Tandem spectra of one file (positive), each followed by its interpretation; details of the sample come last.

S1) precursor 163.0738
105.016(203),105.034(736) = C7H5O+,106.037(189),163.074(999) = C10H11O2+ precursor
Assignment: Ion formula probably C10H11O2+. Possibly formed in the source. Observed at 4.0 min.

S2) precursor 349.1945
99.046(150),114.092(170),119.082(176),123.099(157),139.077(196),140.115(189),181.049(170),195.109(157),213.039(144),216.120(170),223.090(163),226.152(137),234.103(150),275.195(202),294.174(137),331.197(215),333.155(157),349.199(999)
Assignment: Ion formula probably C18H30NaO5+. Another ion of the same compound would help confirm this. Observed at 4.1 min.

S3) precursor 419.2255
107.081(104),157.090(177),171.098(118),189.112(246) = C9H17O4+,213.111(559) = C11H17O4+,213.144(142),227.128(700) = C12H19O4+,228.106(128),228.129(222),231.121(201) = C11H19O5+,245.140(250) = C12H21O5+,246.147(108),312.091(121),383.146(125),383.207(406) = C20H31O7+,385.218(104),401.216(999) = C20H33O8+,402.221(163)
Assignment: Ion formula probably C20H35O9+. Observed at 4.1 min.

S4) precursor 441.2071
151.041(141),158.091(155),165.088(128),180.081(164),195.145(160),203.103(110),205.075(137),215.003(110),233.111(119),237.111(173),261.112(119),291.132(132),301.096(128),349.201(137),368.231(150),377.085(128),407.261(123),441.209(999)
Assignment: Ion formula probably C20H34NaO9+. Another ion of the same compound would help confirm this. Observed at 4.1 min.

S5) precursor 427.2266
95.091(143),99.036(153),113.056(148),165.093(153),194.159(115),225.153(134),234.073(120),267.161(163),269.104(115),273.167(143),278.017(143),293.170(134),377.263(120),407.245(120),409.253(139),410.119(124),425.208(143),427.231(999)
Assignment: The ion is C20H36NaO8+. Another ion of the same compound would help confirm this. Much of the strong signal is not assigned to this ion. Observed at 4.2 min.

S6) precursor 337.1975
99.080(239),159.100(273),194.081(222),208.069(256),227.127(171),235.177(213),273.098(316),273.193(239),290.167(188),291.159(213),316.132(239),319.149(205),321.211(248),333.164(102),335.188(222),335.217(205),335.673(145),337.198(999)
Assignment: Ion formula probably C15H25N6O3+. This scan alone may not settle the call. Observed at 4.2 min.

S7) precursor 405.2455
97.102(168) = C7H13+,125.088(150),125.102(154),127.075(164) = C7H11O2+,177.042(154),183.143(186),189.110(236) = C9H17O4+,199.147(182) = C15H19+,217.141(304) = C11H21O4+,221.078(182),223.096(268),227.126(177) = C12H19O4+,245.140(345) = C12H21O5+,251.077(173) = C9H15O8+,285.177(159),338.207(209),369.228(418) = C20H33O6+,387.239(999) = C20H35O7+
Assignment: Ion formula probably C20H37O8+. Observed at 4.2 min.

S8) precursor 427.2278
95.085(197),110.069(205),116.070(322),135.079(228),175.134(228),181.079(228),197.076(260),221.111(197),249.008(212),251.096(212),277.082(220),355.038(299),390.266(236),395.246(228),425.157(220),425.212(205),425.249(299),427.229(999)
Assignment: Ion formula probably C21H34F2NaO5+. Another ion of the same compound would help confirm this. Observed at 4.2 min.

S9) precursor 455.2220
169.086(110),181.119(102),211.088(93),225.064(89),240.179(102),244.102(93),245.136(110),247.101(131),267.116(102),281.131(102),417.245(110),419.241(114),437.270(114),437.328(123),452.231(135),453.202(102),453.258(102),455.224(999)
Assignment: Ion formula probably C21H36NaO9+. Another ion of the same compound would help confirm this. Observed at 4.3 min.

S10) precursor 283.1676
107.049(999) = C7H7O+,108.052(180),125.095(122) = C8H13O+,189.108(122),189.131(112),190.121(78),214.099(234),224.109(175),225.130(83) = C16H17O+,225.213(97),234.988(156),264.085(93),264.201(97),265.150(190),283.171(375) = C19H23O2+ precursor
Assignment: C19H23O2+; most likely C19H22O2 as [M+H]+. No structure assigned. This scan alone may not settle the call. Observed at 4.3 min.

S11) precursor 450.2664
105.069(149) = C8H9+,107.083(149),167.072(154) = C9H11O3+,171.101(226) = C9H15O3+,189.112(279) = C9H17O4+,227.064(226),227.128(999) = C12H19O4+,228.134(298),245.080(216) = C14H13O4+,245.137(600) = C12H21O5+,320.114(173),397.227(346),415.194(293),415.233(788) = C21H35O8+,416.233(615) = C20H34NO8+,417.239(144),419.245(154),421.151(144)
Assignment: The ion is C21H40NO9+. Class: Glycerolipids. This scan alone may not settle the call. Observed at 4.4 min.

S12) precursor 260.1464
113.059(999) = C6H9O2+,114.063(198),127.072(111),173.071(136),182.161(77),227.151(42),242.276(49),243.123(49) = C12H19O5+,249.062(80)
Assignment: Ion formula probably C12H22NO5+. This scan alone may not settle the call. Observed at 4.5 min.

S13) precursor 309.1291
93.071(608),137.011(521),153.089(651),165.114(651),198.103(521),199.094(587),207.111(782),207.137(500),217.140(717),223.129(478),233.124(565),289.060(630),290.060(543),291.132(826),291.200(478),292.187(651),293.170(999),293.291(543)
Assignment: Ion formula probably C14H22NaO6+. Another ion of the same compound would help confirm this. Observed at 4.5 min.

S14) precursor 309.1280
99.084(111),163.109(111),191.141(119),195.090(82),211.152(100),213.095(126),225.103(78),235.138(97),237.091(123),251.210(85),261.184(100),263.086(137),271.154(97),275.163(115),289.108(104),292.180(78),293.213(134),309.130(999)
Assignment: Ion formula probably C14H22NaO6+. Another ion of the same compound would help confirm this. Observed at 4.5 min.

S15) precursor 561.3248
98.105(283),171.099(455),174.155(276),213.109(291),227.128(298) = C12H19O4+,231.122(395) = C11H19O5+,295.185(380),299.127(268) = C18H19O4+,349.205(320),373.221(999) = C19H33O7+,387.236(641) = C20H35O7+,401.216(775) = C20H33O8+,415.234(507) = C21H35O8+,425.120(268),463.261(268),543.316(708) = C28H47O10+,544.332(492),559.318(298)
Assignment: Ion formula probably C28H49O11+. Observed at 5.0 min.

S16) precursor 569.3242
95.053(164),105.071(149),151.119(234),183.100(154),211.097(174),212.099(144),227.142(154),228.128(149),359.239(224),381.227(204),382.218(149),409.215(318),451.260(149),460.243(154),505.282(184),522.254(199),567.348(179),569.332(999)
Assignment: Ion formula probably C28H50NaO10+. Another ion of the same compound would help confirm this. Much of the strong signal is not assigned to this ion. Observed at 5.0 min.

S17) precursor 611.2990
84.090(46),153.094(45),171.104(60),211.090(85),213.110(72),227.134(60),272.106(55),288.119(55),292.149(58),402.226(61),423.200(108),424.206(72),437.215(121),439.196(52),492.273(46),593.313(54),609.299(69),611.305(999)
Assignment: Ion formula probably C29H48NaO12+. Observed at 5.1 min.

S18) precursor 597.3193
139.070(53),187.099(69),211.088(70),213.107(57),258.112(63),381.200(63),385.126(58),395.180(58),409.217(147) = C20H34NaO7+,409.288(58) = C22H42NaO5+,410.220(77),416.241(55),437.211(129) = C21H34NaO8+,438.223(74),565.314(58),583.309(82) = C28H48NaO11+,595.353(156),597.323(999) = C29H50NaO11+ precursor
Assignment: C29H50NaO11+; most likely C29H50O11 as [M+Na]+. No structure assigned. Another ion of the same compound would help confirm this. Observed at 5.1 min.

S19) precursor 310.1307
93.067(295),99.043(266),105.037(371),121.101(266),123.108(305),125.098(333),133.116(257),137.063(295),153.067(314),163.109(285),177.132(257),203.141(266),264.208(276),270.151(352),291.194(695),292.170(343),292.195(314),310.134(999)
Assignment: Small ions: 125.098 C8H13O+. Observed at 5.2 min.

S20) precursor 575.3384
97.100(289) = C7H13+,141.088(258),189.112(304) = C9H17O4+,227.128(515) = C12H19O4+,231.118(320) = C18H15+,245.133(398) = C19H17+,245.153(265) = C16H21O2+,266.075(258),294.181(258),369.230(476) = C20H33O6+,384.258(304),385.221(258) = C20H33O7+,387.238(999) = C20H35O7+,403.236(265) = C20H35O8+,417.261(375),554.770(281),557.326(546) = C29H49O10+,558.330(429)
Assignment: C29H51O11+; most likely C29H50O11 as [M+H]+. No structure assigned. Class: Glycerolipids. This scan alone may not settle the call. Observed at 5.2 min.

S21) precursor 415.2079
91.051(135),107.083(85),119.086(999) = C9H11+,135.082(334) = C9H11O+,135.104(98),147.063(101) = C6H11O4+,156.063(126),175.073(132) = C11H11O2+,175.134(104) = C9H19O3+,208.090(113),210.056(95),228.146(88),231.079(98),243.897(88),295.210(95),379.286(104),399.214(91),413.284(95)
Assignment: C24H31O6+; most likely C24H30O6 as [M+H]+. No structure assigned. This scan alone may not settle the call. Observed at 5.2 min.

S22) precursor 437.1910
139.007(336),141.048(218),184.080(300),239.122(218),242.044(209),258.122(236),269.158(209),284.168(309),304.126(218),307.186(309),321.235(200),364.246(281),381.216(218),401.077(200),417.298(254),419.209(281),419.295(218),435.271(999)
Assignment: Ion formula probably C24H30NaO6+. Another ion of the same compound would help confirm this. Much of the strong signal is not assigned to this ion. Observed at 5.2 min.

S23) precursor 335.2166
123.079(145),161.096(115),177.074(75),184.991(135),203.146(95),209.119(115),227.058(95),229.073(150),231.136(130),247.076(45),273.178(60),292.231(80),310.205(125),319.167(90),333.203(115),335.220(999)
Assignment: Ion formula probably C18H32NaO4+. Another ion of the same compound would help confirm this. Observed at 5.3 min.

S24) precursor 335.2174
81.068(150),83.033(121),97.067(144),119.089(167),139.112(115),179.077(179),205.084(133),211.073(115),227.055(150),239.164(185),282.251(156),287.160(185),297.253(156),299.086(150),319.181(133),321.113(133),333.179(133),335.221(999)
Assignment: Ion formula probably C18H32NaO4+. Another ion of the same compound would help confirm this. Observed at 5.3 min.

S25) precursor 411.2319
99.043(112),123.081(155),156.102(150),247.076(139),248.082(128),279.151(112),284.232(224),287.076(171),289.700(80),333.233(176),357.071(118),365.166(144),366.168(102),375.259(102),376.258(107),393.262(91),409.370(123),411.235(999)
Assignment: The ion is C20H36NaO7+. Another ion of the same compound would help confirm this. Observed at 5.5 min.

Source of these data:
Mass spectrometer: maXis
Run details: method: reverse phase C18, positive ESI, Maxis Impact II; run type: blank
Data set: Lululemon clothes study
